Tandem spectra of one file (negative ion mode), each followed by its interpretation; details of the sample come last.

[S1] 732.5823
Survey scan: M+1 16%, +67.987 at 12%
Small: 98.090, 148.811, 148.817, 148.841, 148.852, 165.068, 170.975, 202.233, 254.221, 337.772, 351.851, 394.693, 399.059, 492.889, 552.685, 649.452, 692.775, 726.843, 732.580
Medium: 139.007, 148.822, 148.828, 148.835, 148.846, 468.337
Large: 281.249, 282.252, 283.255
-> Tentative composition C41H81NO7P-. The selected precursor is its M+2 isotope peak. Retention 12.7 min. Collision energy 30.

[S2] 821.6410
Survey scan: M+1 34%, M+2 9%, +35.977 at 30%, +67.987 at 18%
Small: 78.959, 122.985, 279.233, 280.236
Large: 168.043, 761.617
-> Likely the lipid SM 38:0;O3 (C43H89N2O7P, [M+HCOO]-). Retention 12.7 min. Collision energy 30.
Annotated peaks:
78.959 = O3P-
168.043 = C4H11NO4P-
279.233 = C18H31O2-
761.617 = C42H86N2O7P- (C2H4O2 lost)

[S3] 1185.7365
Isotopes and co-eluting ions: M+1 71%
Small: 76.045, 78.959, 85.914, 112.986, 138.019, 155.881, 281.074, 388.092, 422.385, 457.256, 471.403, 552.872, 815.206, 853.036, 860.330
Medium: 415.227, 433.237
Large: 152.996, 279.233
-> C63H111O16P2-; most likely C63H112O16P2 as [M-H]-. No structure assigned. Retention 12.7 min. Collision energy 30.
Candidates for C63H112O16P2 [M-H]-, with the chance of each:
CCCCCC=CCC=CCCCCCCCC(=O)OCC(O)COP(=O)(O)OCC(O)COP(=O)(O)OCC(COC(=O)CCCCCCCC=CCC=CCCCCC)OC(=O)CCCCCCCC=CCC=CCCCCC (30%)
1,2,2'-trilinoleoyl-,1'-monolysocardiolipin, CCCCCC=CCC=CCCCCCCCC(=O)OCC(COP(=O)(O)OCC(O)COP(=O)(O)OCC(CO)OC(=O)CCCCCCCC=CCC=CCCCCC)OC(=O)CCCCCCCC=CCC=CCCCCC (15%)
not listed (55%)
Annotated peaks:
78.959 = O3P-
152.996 = C3H6O5P-
279.233 = C18H31O2-

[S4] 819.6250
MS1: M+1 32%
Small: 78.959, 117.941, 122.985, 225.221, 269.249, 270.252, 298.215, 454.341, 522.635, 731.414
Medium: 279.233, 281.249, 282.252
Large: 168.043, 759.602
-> Tentatively the lipid SM 38:1;O3 (C43H87N2O7P, [M+HCOO]-). Retention 12.7 min. Collision energy 30.
Annotated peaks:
78.959 = O3P-
168.043 = C4H11NO4P-
269.249 = C17H33O2-
279.233 = C18H31O2-
281.249 = C18H33O2-
759.602 = C42H84N2O7P- (C2H4O2 lost)

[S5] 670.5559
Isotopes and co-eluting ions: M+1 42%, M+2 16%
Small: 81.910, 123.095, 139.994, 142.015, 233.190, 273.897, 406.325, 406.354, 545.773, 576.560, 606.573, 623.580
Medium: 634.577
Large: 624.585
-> The ion is C39H77NO5P-. Another ion of the same compound would help confirm this. Some main peaks are unassigned, so the spectrum may be mixed. Retention 12.7 min. Collision energy 30.

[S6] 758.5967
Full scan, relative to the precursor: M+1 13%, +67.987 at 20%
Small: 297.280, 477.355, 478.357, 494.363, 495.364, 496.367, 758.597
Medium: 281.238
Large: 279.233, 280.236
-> Tentative composition C43H83NO7P-. The selected precursor is its M+2 isotope peak. Retention 12.7 min. Collision energy 30.

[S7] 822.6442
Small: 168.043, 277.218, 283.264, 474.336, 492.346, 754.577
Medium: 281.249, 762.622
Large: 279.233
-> Tentatively the lipid SM 38:0;O3 (C43H89N2O7P, [M+HCOO]-). The selected precursor is its M+1 isotope peak. The spectrum may be mixed. Retention 12.7 min. Collision energy 30.

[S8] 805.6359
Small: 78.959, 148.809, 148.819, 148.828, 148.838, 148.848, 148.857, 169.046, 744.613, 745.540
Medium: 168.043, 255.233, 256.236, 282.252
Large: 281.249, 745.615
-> Likely the lipid SM 38:1;O2 (C43H87N2O6P, [M+HCOO]-). The selected precursor is its M+2 isotope peak. The spectrum may be mixed. Retention 12.7 min. Collision energy 30.

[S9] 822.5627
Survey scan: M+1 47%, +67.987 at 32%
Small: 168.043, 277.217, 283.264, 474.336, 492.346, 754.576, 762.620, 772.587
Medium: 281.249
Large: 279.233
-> Tentatively the lipid PE O-38:3 (C43H82NO7P, [M-H+HCOONa]-). Another ion of the same compound would help confirm this. Retention 12.7 min. Collision energy 30.
Annotated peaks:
279.233 = C18H31O2-
281.249 = C18H33O2-
283.264 = C18H35O2-

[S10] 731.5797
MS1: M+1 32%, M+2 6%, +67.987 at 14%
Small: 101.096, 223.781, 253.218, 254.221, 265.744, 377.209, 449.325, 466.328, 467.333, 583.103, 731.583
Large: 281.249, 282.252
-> Likely the lipid PE O-36:1 (C41H82NO7P, [M-H]-). The selected precursor is its M+1 isotope peak. Retention 12.8 min. Collision energy 30.

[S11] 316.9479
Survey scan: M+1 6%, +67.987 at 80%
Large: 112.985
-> Reads as inorganic or metal-containing ion. Retention 12.8 min. Collision energy 30.

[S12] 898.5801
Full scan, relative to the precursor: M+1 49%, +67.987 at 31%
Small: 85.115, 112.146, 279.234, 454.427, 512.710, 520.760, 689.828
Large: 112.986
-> Tentative composition C46H86NNaO12P-. Another ion of the same compound would help confirm this. Retention 12.8 min. Collision energy 30.
Annotated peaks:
112.986 = C2H2NaO4-
279.234 = C18H31O2-
454.427 = C28H56NO3-

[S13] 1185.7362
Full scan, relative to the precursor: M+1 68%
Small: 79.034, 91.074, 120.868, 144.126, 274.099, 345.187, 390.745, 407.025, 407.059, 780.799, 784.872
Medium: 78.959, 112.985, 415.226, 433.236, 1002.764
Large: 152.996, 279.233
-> C63H111O16P2-; most likely C63H112O16P2 as [M-H]-. No structure assigned. Retention 12.8 min. Collision energy 30.
Candidates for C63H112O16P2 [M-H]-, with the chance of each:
CCCCCC=CCC=CCCCCCCCC(=O)OCC(O)COP(=O)(O)OCC(O)COP(=O)(O)OCC(COC(=O)CCCCCCCC=CCC=CCCCCC)OC(=O)CCCCCCCC=CCC=CCCCCC (30%)
1,2,2'-trilinoleoyl-,1'-monolysocardiolipin, CCCCCC=CCC=CCCCCCCCC(=O)OCC(COP(=O)(O)OCC(O)COP(=O)(O)OCC(CO)OC(=O)CCCCCCCC=CCC=CCCCCC)OC(=O)CCCCCCCC=CCC=CCCCCC (15%)
not listed (55%)
Annotated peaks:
78.959 = O3P-
152.996 = C3H6O5P-
279.233 = C18H31O2-
345.187 = C24H25O2-

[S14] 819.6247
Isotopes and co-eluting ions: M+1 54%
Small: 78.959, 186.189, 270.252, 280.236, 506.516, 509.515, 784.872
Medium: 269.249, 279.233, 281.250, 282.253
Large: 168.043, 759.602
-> Tentatively the lipid SM 38:1;O3 (C43H87N2O7P, [M+HCOO]-). Retention 12.8 min. Collision energy 30.
Annotated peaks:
78.959 = O3P-
168.043 = C4H11NO4P-
269.249 = C17H33O2-
279.233 = C18H31O2-
281.250 = C18H33O2-
759.602 = C42H84N2O7P- (C2H4O2 lost)

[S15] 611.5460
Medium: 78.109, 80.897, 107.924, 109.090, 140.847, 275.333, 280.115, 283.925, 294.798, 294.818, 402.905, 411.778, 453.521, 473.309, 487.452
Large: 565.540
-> The ion is C37H72NO5-. The selected precursor is its M+1 isotope peak. Retention 12.8 min. Collision energy 30.

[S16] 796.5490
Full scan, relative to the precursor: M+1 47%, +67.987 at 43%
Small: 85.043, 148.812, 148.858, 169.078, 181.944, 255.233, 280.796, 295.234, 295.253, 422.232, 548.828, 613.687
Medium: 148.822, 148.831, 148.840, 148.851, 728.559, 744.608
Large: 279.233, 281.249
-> Tentative composition C42H80NNaO9P-. Another ion of the same compound would help confirm this. Retention 12.8 min. Collision energy 30.
Annotated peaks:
255.233 = C16H31O2-
279.233 = C18H31O2-
281.249 = C18H33O2-

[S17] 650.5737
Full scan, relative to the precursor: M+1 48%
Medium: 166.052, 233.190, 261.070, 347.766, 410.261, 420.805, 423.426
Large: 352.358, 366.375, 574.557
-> Tentative composition C40H76NO5-. Retention 12.8 min. Collision energy 30.
Annotated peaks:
166.052 = C8H8NO3-
233.190 = C16H25O-
352.358 = C23H46NO-
366.375 = C24H48NO-
574.557 = C38H72NO2- (C2H4O3 lost)

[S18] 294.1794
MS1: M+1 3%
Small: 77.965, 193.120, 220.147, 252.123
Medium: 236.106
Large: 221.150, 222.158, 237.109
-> The ion is C17H25O4-. The selected precursor is its M+1 isotope peak. Retention 12.8 min. Collision energy 30.

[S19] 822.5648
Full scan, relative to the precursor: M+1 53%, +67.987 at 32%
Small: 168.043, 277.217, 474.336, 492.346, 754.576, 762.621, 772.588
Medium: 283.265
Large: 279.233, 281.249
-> Tentatively the lipid PE O-38:3 (C43H82NO7P, [M-H+HCOONa]-). Another ion of the same compound would help confirm this. Retention 12.9 min. Collision energy 30.
Annotated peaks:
279.233 = C18H31O2-
281.249 = C18H33O2-
283.265 = C18H35O2-

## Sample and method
Organism or sample type: Helicoverpa armigera
Mass spectrometer: Thermo Fusion Tribrid Orbitrap
Preparation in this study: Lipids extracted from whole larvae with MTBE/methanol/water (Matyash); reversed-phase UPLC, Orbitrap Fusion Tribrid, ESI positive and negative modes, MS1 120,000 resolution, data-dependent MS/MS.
Sample metadata: treatment: artificial diet with rCanPI-7 protease inhibitor; method: negative mode; time: late response (48 h); material: whole larvae; medium: artificial diet
Project: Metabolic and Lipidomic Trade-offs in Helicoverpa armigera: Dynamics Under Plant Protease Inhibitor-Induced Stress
